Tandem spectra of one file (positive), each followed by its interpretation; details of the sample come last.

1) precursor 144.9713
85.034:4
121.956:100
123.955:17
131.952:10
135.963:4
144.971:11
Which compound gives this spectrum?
Likely inorganic or metal-containing ion. Retention time: 8.9 min.

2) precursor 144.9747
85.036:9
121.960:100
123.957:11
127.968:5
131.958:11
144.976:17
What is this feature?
Likely inorganic or metal-containing ion. Retention time: 9.4 min.

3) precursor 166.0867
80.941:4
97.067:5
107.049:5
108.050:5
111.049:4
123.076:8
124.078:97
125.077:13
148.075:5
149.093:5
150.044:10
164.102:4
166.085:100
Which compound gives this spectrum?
The ion is C9H12NO2+. Retention time: 9.0 min.

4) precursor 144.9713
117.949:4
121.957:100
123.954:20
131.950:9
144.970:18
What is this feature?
Likely inorganic or metal-containing ion. Retention time: 8.9 min.

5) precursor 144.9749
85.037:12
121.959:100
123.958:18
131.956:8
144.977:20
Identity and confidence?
Likely inorganic or metal-containing ion. Retention time: 9.4 min.

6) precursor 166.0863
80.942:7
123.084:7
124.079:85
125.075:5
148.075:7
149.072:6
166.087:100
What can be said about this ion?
The ion is C9H12NO2+. A better scan would help confirm this. Retention time: 9.0 min.

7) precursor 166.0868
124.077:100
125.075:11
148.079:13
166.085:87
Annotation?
The ion is C9H12NO2+. A better scan would help confirm this. Retention time: 9.0 min.

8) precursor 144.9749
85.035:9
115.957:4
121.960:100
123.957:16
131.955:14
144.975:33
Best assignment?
Likely inorganic or metal-containing ion. Retention time: 9.4 min.

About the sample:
Species named by the depositors: Escherichia coli
Mass spectrometer: maXis 4G
Material: culture supernatant
Extract: solid-phase extraction, methanol eluate
Medium: tryptic soy broth
Study: AMG Bloom Attack
Accession: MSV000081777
